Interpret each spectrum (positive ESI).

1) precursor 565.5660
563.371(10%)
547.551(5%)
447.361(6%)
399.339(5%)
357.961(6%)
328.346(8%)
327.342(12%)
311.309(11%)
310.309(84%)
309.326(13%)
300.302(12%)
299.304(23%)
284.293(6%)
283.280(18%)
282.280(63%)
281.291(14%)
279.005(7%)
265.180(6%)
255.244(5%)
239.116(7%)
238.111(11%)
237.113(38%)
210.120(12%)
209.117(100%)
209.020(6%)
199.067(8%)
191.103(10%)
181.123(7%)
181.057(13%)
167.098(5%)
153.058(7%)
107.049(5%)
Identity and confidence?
The ion is C36H73N2O2+. A better scan would help confirm this. Eluted at 9.6 min.

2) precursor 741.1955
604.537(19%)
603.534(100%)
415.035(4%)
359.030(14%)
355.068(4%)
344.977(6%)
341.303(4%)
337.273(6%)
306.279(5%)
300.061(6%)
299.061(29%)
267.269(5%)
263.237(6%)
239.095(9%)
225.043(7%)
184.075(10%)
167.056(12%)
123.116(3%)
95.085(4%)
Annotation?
Reads as siloxane background ion. A better scan would help confirm this. Confidence 0.93. Eluted at 8.9 min.

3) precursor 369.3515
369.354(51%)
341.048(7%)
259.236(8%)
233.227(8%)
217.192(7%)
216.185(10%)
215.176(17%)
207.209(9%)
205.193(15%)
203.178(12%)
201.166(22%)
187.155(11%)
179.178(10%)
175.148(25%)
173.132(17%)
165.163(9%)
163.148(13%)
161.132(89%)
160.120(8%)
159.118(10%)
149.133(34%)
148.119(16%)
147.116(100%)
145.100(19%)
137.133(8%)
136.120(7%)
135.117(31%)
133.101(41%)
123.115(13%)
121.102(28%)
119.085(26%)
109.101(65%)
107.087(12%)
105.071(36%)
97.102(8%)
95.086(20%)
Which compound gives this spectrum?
Low-mass fragments fit 173.132 C13H17+, 165.163 C12H21+, 163.148 C12H19+, 161.132 C12H17+, 149.133 C11H17+, 135.117 C10H15+, 133.101 C10H13+, 119.085 C9H11+, 109.101 C8H13+, 95.086 C7H11+. Eluted at 9.2 min.

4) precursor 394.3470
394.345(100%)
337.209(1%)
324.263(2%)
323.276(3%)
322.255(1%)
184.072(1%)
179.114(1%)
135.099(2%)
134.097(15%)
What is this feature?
[M+H]+ of C28H43N; best candidate, uncertain: DODPA, CC(C)(C)CC(C)(C)c1ccc(Nc2ccc(C(C)(C)CC(C)(C)C)cc2)cc1. Likely class: Benzene and substituted derivatives. A better scan would help confirm this. Confidence 0.65. Eluted at 8.7 min.
Peak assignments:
- 134.097 C9H12N+
- 394.345 C28H44N+ precursor
Possible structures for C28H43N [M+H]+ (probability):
- DODPA, CC(C)(C)CC(C)(C)c1ccc(Nc2ccc(C(C)(C)CC(C)(C)C)cc2)cc1 (0.65)
- CCCCCC(C)(C)c1ccc(Nc2ccc(C(C)(C)CCCCC)cc2)cc1 (0.11)
- CCC(C)(C)C(C)(C)c1ccc(Nc2ccc(C(C)(C)C(C)(C)CC)cc2)cc1 (0.04)
- not listed (0.20)

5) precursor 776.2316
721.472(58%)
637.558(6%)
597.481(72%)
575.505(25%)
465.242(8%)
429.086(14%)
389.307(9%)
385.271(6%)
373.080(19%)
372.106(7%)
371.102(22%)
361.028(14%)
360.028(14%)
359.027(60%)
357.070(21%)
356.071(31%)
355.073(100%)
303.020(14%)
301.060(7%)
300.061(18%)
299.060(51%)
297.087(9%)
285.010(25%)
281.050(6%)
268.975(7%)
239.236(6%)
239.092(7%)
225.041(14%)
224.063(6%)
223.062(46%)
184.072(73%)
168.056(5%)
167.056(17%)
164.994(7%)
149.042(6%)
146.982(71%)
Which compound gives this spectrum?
Reads as siloxane background ion. A better scan would help confirm this. Confidence 0.93. Eluted at 8.9 min.

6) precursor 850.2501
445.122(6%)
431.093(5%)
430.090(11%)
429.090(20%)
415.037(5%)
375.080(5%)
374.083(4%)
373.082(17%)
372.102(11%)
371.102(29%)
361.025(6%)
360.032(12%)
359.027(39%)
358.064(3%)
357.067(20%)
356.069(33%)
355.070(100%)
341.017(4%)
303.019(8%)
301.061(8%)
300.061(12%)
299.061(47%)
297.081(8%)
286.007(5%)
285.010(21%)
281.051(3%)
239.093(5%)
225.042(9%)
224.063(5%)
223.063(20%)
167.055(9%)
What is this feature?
Reads as siloxane background ion. Confidence 0.95. Eluted at 9.2 min.

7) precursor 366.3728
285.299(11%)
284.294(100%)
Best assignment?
Tentatively N-cyclohexyloctadecanamide, CCCCCCCCCCCCCCCCCC(=O)NC1CCCCC1 or a related isomer (C24H47NO, [M+H]+). Confidence 0.66. Eluted at 8.5 min.
Peak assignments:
- 284.294 C18H38NO+ (loss of C6H10)
Possible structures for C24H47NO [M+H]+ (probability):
- N-cyclohexyloctadecanamide, CCCCCCCCCCCCCCCCCC(=O)NC1CCCCC1 (0.66)
- not listed (0.34)

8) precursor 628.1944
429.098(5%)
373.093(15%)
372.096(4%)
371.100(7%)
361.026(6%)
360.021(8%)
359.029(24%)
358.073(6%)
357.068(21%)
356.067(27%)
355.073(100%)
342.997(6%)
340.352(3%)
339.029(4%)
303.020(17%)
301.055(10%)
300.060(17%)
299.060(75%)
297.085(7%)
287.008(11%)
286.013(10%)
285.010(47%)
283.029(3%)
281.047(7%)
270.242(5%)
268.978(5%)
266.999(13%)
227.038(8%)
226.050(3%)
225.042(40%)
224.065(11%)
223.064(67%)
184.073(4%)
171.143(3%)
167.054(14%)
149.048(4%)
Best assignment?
Reads as siloxane background ion. Confidence 0.95. Eluted at 8.1 min.

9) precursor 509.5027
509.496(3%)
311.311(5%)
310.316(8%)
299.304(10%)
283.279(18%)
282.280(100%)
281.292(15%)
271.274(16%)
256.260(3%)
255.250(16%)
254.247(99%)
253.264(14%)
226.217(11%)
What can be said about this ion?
Tentatively N-[2-(tetradecanoylamino)ethyl]hexadecanamide, CCCCCCCCCCCCCCCC(=O)NCCNC(=O)CCCCCCCCCCCCC or a related isomer (C32H64N2O2, [M+H]+). Likely class: Fatty Acyls. Confidence 0.50. Eluted at 9.2 min.
Peak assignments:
- 253.264 C16H33N2+
- 254.247 C16H32NO+
- 271.274 C16H35N2O+
- 282.280 C18H36NO+
Possible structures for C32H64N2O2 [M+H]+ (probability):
- N-[2-(tetradecanoylamino)ethyl]hexadecanamide, CCCCCCCCCCCCCCCC(=O)NCCNC(=O)CCCCCCCCCCCCC (0.50)
- not listed (0.50)

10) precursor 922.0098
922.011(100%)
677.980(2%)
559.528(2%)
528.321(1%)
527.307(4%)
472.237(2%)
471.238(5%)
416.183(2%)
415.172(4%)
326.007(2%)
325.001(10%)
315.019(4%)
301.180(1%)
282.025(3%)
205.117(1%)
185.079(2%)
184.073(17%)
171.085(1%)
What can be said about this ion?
Reads as siloxane background ion. A better scan would help confirm this. Confidence 0.93. Eluted at 8.6 min.

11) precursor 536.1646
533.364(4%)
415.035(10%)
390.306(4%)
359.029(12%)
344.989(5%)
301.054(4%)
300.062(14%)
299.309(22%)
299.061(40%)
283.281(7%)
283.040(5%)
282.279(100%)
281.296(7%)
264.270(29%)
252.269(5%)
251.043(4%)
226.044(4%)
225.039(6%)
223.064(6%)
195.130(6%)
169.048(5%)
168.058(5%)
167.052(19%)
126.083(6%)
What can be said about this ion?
Reads as siloxane background ion. A better scan would help confirm this. Confidence 0.93. Eluted at 9.3 min.

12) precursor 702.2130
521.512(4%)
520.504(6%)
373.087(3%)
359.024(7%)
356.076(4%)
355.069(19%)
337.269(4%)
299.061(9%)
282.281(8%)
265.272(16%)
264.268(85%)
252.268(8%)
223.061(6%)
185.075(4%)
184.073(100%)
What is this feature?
Reads as siloxane background ion. A better scan would help confirm this. Confidence 0.93. Eluted at 8.5 min.

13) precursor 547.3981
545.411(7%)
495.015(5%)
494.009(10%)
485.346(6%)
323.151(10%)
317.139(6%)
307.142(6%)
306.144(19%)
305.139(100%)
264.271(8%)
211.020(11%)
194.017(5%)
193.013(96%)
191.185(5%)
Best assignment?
Tentative composition C33H55O6+. This ion alone may not settle the call. Eluted at 9.4 min.

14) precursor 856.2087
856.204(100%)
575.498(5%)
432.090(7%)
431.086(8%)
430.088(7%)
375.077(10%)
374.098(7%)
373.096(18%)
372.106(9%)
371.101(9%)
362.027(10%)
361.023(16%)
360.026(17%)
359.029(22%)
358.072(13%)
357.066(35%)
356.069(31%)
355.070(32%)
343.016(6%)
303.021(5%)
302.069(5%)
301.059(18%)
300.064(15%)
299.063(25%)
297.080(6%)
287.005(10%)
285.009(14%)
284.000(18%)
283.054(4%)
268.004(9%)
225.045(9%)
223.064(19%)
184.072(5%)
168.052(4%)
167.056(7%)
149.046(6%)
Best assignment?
Low-mass fragments fit 167.056 C6H7N4O2+, 149.046 C6H5N4O+. Eluted at 9.2 min.

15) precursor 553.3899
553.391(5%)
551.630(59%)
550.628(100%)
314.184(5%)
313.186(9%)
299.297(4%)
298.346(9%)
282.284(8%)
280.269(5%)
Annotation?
The ion is C30H58NaO5S+. This ion alone may not settle the call. Some main peaks are unassigned, so the spectrum may be mixed. Eluted at 8.8 min.

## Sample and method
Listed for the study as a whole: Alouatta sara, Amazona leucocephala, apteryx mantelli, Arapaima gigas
MS platform: maXis
Material: gall bladder
Method: positive ESI, C18, maXis qTOF
Extract: methanol (100%)
Order: sphenisciformes
Data set: BileAcid - AnimalExtracts 88 positive
